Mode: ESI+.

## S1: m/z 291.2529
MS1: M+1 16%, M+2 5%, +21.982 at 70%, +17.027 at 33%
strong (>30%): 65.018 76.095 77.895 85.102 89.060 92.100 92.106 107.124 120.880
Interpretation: Ion formula probably C16H35O4+. Much of the strong signal is not assigned to this ion. Eluted at 1.4 min. Collision energy 30.

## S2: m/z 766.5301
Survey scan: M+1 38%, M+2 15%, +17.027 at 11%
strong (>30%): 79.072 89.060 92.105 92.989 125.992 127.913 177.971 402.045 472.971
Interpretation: Composition C39H76NO13+; not identified further. A better scan would help confirm this. Much of the strong signal is not assigned to this ion. Eluted at 1.4 min. Collision energy 30.

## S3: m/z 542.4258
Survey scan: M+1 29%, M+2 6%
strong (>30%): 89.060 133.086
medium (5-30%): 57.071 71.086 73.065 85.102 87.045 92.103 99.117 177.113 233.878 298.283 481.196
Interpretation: [M+NH4]+ of C27H56O9; a weak lead is CCCCCCCCCCCOCCOCCOCCOCCOCCOCCOCCOCCO or something close to it. Class: Organooxygen compounds. Eluted at 1.5 min. Collision energy 30.
Peaks: 177.113 C8H17O4+; 133.086 C6H13O3+; 99.117 C7H15+; 89.060 C4H9O2+; 87.045 C4H7O2+; 85.102 C6H13+; 73.065 C4H9O+; 71.086 C5H11+; 57.071 C4H9+
Chance of each structure for C27H56O9 [M+NH4]+: 0.60 CCCCCCCCCCCOCCOCCOCCOCCOCCOCCOCCOCCO; 0.40 something else

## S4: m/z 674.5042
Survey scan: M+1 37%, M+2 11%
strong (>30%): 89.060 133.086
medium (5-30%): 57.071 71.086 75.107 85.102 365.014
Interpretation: [M+NH4]+ of C33H68O12; a weak lead is CCCCCCCCCCCOCCOCCOCCOCCOCCOCCOCCOCCOCCOCCOCCO or something close to it. Class: Organooxygen compounds. Eluted at 1.4 min. Collision energy 30.
Peaks: 133.086 C6H13O3+; 89.060 C4H9O2+; 85.102 C6H13+; 71.086 C5H11+; 57.071 C4H9+
Chance of each structure for C33H68O12 [M+NH4]+: 0.63 CCCCCCCCCCCOCCOCCOCCOCCOCCOCCOCCOCCOCCOCCOCCO; 0.37 something else

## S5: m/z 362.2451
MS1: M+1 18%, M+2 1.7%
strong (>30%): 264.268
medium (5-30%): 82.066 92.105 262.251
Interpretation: Composition C18H37NO4P+; not identified further. Eluted at 1.5 min. Collision energy 30.

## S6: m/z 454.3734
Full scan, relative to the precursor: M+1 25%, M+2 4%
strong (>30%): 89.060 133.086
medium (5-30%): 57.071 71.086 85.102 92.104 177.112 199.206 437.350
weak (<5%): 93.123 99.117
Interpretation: [M+NH4]+ of C23H48O7; a weak lead is CCCCCCCCCCCOCCOCCOCCOCCOCCOCCO or something close to it. Class: Organooxygen compounds. Eluted at 1.5 min. Collision energy 30.
Peaks: 437.350 C23H49O7+ loss of NH3; 199.206 C13H27O+; 177.112 C8H17O4+; 133.086 C6H13O3+; 99.117 C7H15+; 89.060 C4H9O2+; 85.102 C6H13+; 71.086 C5H11+; 57.071 C4H9+
Chance of each structure for C23H48O7 [M+NH4]+: 0.66 CCCCCCCCCCCOCCOCCOCCOCCOCCOCCO; 0.34 something else

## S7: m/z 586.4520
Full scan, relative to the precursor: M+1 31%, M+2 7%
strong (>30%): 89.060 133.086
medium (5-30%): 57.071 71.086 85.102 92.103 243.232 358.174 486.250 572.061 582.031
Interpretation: [M+NH4]+ of C29H60O10; a weak lead is CCCCCCCCCCCOCCOCCOCCOCCOCCOCCOCCOCCOCCO or something close to it. Class: Organooxygen compounds. Eluted at 1.4 min. Collision energy 30.
Peaks: 243.232 C15H31O2+; 133.086 C6H13O3+; 89.060 C4H9O2+; 85.102 C6H13+; 71.086 C5H11+; 57.071 C4H9+
Chance of each structure for C29H60O10 [M+NH4]+: 0.51 CCCCCCCCCCCOCCOCCOCCOCCOCCOCCOCCOCCOCCO; 0.49 something else

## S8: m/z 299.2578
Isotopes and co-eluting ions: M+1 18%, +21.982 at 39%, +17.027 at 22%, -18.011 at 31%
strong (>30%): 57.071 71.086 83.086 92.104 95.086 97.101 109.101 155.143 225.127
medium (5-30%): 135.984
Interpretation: Composition C18H35O3+; not identified further. Eluted at 1.5 min. Collision energy 30.
Peaks: 155.143 C10H19O+; 109.101 C8H13+; 97.101 C7H13+; 95.086 C7H11+; 83.086 C6H11+; 71.086 C5H11+; 57.071 C4H9+

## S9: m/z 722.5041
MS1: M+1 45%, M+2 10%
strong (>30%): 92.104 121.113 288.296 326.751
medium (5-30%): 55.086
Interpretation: Composition C37H72NO12+; not identified further. A better scan would help confirm this. Much of the strong signal is not assigned to this ion. Eluted at 1.5 min. Collision energy 30.

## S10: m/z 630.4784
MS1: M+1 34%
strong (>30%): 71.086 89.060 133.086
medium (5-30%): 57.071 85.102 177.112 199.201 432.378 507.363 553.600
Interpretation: [M+NH4]+ of C31H64O11; a weak lead is CCCCCCCCCCCOCCOCCOCCOCCOCCOCCOCCOCCOCCOCCO or something close to it. Class: Organooxygen compounds. Eluted at 1.4 min. Collision energy 30.
Peaks: 177.112 C8H17O4+; 133.086 C6H13O3+; 89.060 C4H9O2+; 85.102 C6H13+; 71.086 C5H11+; 57.071 C4H9+
Chance of each structure for C31H64O11 [M+NH4]+: 0.58 CCCCCCCCCCCOCCOCCOCCOCCOCCOCCOCCOCCOCCOCCO; 0.42 something else

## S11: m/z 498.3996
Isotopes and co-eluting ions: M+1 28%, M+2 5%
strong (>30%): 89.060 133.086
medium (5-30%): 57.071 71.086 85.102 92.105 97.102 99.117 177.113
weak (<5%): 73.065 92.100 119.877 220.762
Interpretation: [M+NH4]+ of C25H52O8; a weak lead is CCCCCCCCCCCOCCOCCOCCOCCOCCOCCOCCO or something close to it. Class: Organooxygen compounds. Eluted at 1.5 min. Collision energy 30.
Peaks: 177.113 C8H17O4+; 133.086 C6H13O3+; 99.117 C7H15+; 97.102 C7H13+; 89.060 C4H9O2+; 85.102 C6H13+; 73.065 C4H9O+; 71.086 C5H11+; 57.071 C4H9+
Chance of each structure for C25H52O8 [M+NH4]+: 0.69 CCCCCCCCCCCOCCOCCOCCOCCOCCOCCOCCO; 0.31 something else

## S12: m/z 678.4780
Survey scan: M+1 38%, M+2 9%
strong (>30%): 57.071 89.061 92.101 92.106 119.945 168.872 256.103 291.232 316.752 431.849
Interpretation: Ion formula probably C35H68NO11+. A better scan would help confirm this. Much of the strong signal is not assigned to this ion. Eluted at 1.5 min. Collision energy 30.

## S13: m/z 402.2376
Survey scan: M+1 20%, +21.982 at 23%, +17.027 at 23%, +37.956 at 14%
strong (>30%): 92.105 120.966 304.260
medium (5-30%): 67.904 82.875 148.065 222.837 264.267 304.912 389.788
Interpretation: Composition C18H38NNaO5P+; not identified further. Much of the strong signal is not assigned to this ion. Eluted at 1.5 min. Collision energy 30.

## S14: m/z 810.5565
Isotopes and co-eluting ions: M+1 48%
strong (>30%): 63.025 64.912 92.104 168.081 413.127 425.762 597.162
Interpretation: Composition C41H80NO14+; not identified further. A better scan would help confirm this. Much of the strong signal is not assigned to this ion. Eluted at 1.4 min. Collision energy 30.

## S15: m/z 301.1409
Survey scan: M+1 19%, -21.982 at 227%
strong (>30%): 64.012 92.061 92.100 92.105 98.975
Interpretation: Ion formula probably C16H22NaO4+. Much of the strong signal is not assigned to this ion. Eluted at 1.5 min. Collision energy 30.

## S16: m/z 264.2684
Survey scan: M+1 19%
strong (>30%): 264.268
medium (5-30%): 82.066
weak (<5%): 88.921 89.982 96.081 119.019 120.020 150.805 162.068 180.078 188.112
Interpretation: Composition C18H34N+; not identified further. Eluted at 1.4 min. Collision energy 30.

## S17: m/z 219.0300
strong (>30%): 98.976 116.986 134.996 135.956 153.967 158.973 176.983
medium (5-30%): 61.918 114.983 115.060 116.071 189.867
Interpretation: Reads as inorganic or metal-containing ion. The spectrum may be mixed. Eluted at 1.5 min. Collision energy 30.

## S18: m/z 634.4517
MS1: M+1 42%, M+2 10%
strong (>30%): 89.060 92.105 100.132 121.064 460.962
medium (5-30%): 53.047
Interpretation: [M+NH4]+ of C33H60O10; best candidate, uncertain: Nonoxynol-9, CCCCCCCCCc1ccc(OCCOCCOCCOCCOCCOCCOCCOCCOCCO)cc1. Eluted at 1.5 min. Collision energy 30.

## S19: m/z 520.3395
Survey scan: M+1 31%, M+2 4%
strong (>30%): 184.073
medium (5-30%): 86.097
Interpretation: Probably LPC 18:2, C26H50NO7P, as [M+H]+. Eluted at 1.5 min. Collision energy 30.
Peaks: 184.073 C5H15NO4P+; 86.097 C5H12N+

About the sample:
Sample origin: Homo sapiens
Mass spectrometer: Thermo Q Exactive Orbitrap
This injection: extract: MeOH:MeCN:H2O (5:3:2); method: lipidomics, positive mode; material: cultured CD34+-derived reticulocytes
Title: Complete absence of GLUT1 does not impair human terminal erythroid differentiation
